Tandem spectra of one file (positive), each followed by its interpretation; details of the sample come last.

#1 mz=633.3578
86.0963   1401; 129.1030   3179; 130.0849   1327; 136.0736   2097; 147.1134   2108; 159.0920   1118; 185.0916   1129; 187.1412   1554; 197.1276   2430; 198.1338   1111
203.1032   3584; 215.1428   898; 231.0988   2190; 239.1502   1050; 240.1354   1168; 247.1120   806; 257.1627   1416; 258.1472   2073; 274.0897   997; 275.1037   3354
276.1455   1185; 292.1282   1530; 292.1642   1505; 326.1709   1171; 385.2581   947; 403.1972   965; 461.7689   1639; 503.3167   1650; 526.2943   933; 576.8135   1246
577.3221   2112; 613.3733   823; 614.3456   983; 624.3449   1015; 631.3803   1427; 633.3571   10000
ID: Small ions: 159.0920 C10H11N2+, 129.1030 C6H13N2O+, 86.0963 C5H12N+. RT 0.6 min.

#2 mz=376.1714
84.0454   597 "C4H6NO+"; 84.0845   316; 98.0242   225; 102.0521   218; 113.1071   218; 114.0514   205; 128.0301   205; 129.0995   638; 130.0499   502 "C5H8NO3+"; 138.0914   657 "C8H12NO+"
141.1029   2163 "C7H13N2O+"; 142.0849   283; 142.1020   307; 148.0632   813; 156.1027   2063 "C8H14NO2+"; 176.1250   277; 182.1370   203; 183.1134   1545 "C9H15N2O2+"; 184.0984   1138; 187.1098   218
201.1228   10000 "C9H17N2O3+"; 202.1253   1908; 203.1214   288; 208.1176   240; 223.1425   223; 228.1349   216; 229.1238   283; 239.0013   210; 247.0329   206; 357.6761   236
ID: C15H26N3O8+; most likely C15H25N3O8 as [M+H]+. No structure assigned. Class: Polypeptides. (p = 0.94). RT 0.6 min.
Chance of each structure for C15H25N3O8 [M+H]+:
  Asp-Ile-Glu, CCC(C)C(NC(=O)C(N)CC(=O)O)C(=O)NC(CCC(=O)O)C(=O)O 0.15
  Asp-Leu-Glu, CC(C)CC(NC(=O)C(N)CC(=O)O)C(=O)NC(CCC(=O)O)C(=O)O 0.04
  none of these 0.81

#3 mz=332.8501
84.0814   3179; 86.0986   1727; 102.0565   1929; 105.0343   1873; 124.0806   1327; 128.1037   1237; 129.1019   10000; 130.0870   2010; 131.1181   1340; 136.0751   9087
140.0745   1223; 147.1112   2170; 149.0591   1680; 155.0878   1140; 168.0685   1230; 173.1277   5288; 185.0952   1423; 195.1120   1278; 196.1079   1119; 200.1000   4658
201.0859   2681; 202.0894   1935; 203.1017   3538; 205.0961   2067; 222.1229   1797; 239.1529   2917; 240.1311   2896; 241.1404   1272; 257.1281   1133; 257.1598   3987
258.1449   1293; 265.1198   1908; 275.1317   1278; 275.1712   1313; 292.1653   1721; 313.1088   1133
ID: Small ions: 131.1181 C6H15N2O+, 130.0870 C6H12NO2+, 84.0814 C5H10N+. RT 0.7 min.

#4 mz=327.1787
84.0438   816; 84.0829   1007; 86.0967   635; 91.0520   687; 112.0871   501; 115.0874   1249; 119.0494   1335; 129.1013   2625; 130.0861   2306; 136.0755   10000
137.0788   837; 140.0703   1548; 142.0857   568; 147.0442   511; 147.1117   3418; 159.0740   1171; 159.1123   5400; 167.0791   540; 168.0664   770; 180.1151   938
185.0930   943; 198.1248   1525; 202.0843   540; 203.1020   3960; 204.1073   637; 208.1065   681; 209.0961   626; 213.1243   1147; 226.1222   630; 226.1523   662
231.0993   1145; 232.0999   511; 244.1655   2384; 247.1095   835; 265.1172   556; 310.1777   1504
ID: Small ions: 115.0874 C5H11N2O+, 86.0967 C5H12N+, 84.0438 C4H6NO+. RT 0.7 min.

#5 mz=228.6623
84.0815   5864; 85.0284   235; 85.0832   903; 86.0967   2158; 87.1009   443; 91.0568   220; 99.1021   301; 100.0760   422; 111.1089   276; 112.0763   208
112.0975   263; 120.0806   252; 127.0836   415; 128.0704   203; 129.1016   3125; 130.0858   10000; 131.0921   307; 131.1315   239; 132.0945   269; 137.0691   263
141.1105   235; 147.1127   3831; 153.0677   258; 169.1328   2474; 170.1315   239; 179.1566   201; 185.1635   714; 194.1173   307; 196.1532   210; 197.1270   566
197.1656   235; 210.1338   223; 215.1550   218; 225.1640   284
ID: Not annotated. RT 0.7 min.

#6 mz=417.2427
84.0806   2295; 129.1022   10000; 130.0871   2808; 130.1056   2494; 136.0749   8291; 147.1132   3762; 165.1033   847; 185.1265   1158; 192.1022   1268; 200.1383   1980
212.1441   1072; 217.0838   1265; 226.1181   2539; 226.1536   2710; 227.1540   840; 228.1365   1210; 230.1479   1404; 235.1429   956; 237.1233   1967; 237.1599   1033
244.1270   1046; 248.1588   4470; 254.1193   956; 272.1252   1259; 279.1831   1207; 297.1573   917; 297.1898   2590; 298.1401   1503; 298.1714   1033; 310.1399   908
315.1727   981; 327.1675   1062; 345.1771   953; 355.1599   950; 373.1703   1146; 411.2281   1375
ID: Small ions: 130.0871 C6H12NO2+, 129.1022 C6H13N2O+, 84.0806 C5H10N+. RT 0.7 min.

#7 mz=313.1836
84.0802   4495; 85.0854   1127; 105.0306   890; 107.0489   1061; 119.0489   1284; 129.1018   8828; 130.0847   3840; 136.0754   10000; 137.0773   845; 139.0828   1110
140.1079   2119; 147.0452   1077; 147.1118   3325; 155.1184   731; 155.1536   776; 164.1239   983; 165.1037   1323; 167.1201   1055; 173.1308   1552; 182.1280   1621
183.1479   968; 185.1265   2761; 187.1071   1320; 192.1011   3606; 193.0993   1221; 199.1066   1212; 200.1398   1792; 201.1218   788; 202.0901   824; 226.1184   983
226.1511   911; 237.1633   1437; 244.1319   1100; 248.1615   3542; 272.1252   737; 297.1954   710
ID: Small ions: 155.1536 C9H19N2+, 155.1184 C8H15N2O+, 84.0802 C5H10N+. RT 0.7 min.

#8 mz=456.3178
115.0874   1648 "C5H11N2O+"; 126.0539   1217 "C4H6N4O+•"; 129.1043   989; 130.0885   725; 147.0775   2020; 147.1117   2698; 169.1344   6592 "C9H17N2O+"; 169.1785   672; 170.1379   734; 183.1485   3035 "C10H19N2O+"
195.1128   608 "C10H15N2O2+"; 197.1295   6924 "C10H17N2O2+"; 198.1247   2507; 211.1463   1918; 212.1052   592; 213.0858   1385; 226.1192   8618; 227.1174   1700 "C14H15N2O+"; 230.1138   4504 "C9H16N3O4+"; 231.1000   3726 "C12H13N3O2+•"
242.1838   770; 244.1289   10000 "C10H18N3O4+"; 245.1296   1790; 248.1236   2303 "C9H18N3O5+"; 260.1977   6089 "C12H26N3O3+"; 310.2087   687 "C11H28N5O5+"; 311.2188   594; 327.1649   2244 "C14H23N4O5+"; 328.1512   3835; 339.2037   1124 "C16H27N4O4+"
341.1812   6333 "C15H25N4O5+"; 342.1858   1725; 345.1761   9434; 346.1732   1108; 454.2680   1153; 456.3184   2991 "precursor"
ID: Best ion formula, uncertain: C22H42N5O5+. A better scan would help confirm this. (p = 0.79). RT 0.8 min.

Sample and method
Organism or sample type: Homo sapiens
Acquired on: maXis
Method: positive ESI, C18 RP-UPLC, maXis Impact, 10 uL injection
Extract: methanol-water (4:1)
Clinical group: healthy
Material: breast milk
Tags: breast milk, GNPS, SEED CMI
Accession: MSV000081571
